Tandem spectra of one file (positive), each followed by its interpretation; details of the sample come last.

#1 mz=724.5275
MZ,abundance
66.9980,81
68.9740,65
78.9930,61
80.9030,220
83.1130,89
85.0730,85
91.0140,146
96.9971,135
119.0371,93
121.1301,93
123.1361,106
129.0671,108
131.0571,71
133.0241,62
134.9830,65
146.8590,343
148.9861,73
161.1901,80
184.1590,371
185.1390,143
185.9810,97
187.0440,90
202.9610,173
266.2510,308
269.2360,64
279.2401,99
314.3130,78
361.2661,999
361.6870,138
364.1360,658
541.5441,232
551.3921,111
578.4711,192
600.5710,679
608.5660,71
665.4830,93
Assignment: Best ion formula, uncertain: C41H75NO7P+. Retention time: 28.0 min.

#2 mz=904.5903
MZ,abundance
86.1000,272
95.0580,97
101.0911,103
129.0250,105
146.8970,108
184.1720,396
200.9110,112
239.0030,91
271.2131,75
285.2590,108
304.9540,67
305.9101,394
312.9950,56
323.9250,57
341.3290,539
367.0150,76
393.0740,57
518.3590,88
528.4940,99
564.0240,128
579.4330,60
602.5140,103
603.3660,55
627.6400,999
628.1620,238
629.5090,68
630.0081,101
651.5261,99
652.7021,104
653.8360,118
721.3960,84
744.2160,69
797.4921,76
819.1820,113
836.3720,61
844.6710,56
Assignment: Best ion formula, uncertain: C47H87NO13P+. Much of the strong signal is not assigned to this ion. Retention time: 28.0 min.

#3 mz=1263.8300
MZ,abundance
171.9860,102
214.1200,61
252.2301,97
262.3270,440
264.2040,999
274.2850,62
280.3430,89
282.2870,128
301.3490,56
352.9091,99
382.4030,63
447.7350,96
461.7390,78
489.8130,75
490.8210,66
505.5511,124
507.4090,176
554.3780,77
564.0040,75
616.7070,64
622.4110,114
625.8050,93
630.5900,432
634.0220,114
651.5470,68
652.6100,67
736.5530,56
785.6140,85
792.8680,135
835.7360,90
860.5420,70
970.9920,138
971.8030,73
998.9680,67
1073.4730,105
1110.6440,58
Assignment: Best ion formula, uncertain: C65H119N2O21+. Much of the strong signal is not assigned to this ion. Retention time: 28.0 min.

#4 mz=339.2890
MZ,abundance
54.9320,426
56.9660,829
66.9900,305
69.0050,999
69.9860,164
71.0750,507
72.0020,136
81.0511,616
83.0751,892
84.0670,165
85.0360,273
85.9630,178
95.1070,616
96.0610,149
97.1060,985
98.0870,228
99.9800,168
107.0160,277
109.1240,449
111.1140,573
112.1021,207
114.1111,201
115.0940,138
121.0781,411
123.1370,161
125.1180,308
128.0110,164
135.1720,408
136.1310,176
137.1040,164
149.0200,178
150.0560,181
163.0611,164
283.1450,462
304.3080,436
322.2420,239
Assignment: Best ion formula, uncertain: C21H39O3+. This scan alone may not settle the call. Much of the strong signal is not assigned to this ion. Retention time: 28.0 min.

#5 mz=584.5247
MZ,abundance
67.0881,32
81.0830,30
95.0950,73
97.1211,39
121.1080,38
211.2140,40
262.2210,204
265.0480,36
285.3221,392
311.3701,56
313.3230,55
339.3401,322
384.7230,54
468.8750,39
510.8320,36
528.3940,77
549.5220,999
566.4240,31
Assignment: Best ion formula, uncertain: C35H70NO5+. Much of the strong signal is not assigned to this ion. Retention time: 28.0 min.

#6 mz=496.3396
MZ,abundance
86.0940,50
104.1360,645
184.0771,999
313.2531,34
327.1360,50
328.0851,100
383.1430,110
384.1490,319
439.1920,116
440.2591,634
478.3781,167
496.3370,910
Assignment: Best ion formula, uncertain: C24H51NO7P+. Much of the strong signal is not assigned to this ion. Retention time: 28.0 min.

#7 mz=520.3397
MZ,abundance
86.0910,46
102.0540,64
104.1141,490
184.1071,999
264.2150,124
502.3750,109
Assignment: Composition C26H51NO7P+; not identified further. This scan alone may not settle the call. Much of the strong signal is not assigned to this ion. Retention time: 28.0 min.

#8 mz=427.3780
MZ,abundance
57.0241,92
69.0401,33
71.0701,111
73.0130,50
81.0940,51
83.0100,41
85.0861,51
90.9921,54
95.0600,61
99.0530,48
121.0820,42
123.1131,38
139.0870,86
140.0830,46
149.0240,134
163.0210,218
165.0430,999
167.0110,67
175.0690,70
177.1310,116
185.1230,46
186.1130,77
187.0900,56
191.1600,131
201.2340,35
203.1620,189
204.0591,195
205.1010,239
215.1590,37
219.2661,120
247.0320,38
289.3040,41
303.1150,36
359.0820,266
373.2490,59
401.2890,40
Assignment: Best ion formula, uncertain: C26H51O4+. This scan alone may not settle the call. Much of the strong signal is not assigned to this ion. Retention time: 28.0 min.

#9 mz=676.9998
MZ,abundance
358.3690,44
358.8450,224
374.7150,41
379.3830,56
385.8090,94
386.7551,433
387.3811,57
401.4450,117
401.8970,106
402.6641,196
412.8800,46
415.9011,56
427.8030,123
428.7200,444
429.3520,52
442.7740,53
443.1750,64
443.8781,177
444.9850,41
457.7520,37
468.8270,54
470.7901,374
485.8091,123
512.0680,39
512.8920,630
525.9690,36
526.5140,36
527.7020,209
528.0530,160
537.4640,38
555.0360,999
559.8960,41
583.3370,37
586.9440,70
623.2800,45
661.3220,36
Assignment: Likely inorganic or metal-containing ion. Confidence 0.65. Retention time: 28.0 min.

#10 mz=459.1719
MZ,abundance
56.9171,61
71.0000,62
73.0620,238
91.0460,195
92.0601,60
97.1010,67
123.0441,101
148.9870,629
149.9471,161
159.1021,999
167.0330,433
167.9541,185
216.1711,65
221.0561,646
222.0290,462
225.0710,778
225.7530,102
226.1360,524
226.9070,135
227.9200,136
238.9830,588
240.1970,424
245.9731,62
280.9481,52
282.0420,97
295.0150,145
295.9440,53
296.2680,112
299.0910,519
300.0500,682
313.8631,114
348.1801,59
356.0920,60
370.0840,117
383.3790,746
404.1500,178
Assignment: No confident match or formula. Retention time: 28.0 min.

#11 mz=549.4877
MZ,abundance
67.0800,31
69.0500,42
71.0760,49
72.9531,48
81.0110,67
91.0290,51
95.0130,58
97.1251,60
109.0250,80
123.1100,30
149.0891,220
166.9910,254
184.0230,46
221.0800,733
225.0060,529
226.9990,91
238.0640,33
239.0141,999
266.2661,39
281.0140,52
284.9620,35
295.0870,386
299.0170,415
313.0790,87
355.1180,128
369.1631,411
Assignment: Composition C35H65O4+; not identified further. This scan alone may not settle the call. Much of the strong signal is not assigned to this ion. Retention time: 28.0 min.

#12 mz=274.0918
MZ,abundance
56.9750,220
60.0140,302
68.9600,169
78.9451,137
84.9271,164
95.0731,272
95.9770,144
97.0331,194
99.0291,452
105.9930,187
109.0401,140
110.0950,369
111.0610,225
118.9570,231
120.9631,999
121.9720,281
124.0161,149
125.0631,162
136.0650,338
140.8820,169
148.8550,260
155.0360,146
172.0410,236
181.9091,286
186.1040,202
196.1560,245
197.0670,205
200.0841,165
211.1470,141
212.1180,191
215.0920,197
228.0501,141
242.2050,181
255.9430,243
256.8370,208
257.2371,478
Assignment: Neutral losses: C2H6O to 228.0501. Retention time: 28.0 min.

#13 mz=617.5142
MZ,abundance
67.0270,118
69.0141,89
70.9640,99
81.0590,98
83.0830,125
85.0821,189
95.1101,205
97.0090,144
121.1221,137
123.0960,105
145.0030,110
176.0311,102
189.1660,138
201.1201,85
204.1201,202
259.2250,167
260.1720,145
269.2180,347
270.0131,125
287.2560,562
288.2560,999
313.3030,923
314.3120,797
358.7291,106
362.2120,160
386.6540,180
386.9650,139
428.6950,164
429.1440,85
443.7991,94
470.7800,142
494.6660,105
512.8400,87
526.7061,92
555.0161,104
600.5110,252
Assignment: Best ion formula, uncertain: C39H69O5+. Much of the strong signal is not assigned to this ion. Retention time: 28.0 min.

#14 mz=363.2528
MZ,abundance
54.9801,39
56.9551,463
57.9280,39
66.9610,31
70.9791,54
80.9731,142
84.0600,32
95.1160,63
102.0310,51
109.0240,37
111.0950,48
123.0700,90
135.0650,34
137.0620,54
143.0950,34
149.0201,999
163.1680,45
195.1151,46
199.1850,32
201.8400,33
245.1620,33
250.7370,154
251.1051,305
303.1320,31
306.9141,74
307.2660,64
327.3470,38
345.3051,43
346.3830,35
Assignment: Best ion formula, uncertain: C22H35O4+. Much of the strong signal is not assigned to this ion. Retention time: 28.0 min.

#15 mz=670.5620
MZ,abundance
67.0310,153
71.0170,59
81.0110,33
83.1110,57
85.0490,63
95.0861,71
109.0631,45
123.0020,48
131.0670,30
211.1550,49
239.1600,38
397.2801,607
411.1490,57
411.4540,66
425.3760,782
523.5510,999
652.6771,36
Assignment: Composition C39H76NO7+; not identified further. This scan alone may not settle the call. Retention time: 28.0 min.

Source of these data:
Organism: Homo sapiens
Instrument: Orbitrap Eclipse
Preparation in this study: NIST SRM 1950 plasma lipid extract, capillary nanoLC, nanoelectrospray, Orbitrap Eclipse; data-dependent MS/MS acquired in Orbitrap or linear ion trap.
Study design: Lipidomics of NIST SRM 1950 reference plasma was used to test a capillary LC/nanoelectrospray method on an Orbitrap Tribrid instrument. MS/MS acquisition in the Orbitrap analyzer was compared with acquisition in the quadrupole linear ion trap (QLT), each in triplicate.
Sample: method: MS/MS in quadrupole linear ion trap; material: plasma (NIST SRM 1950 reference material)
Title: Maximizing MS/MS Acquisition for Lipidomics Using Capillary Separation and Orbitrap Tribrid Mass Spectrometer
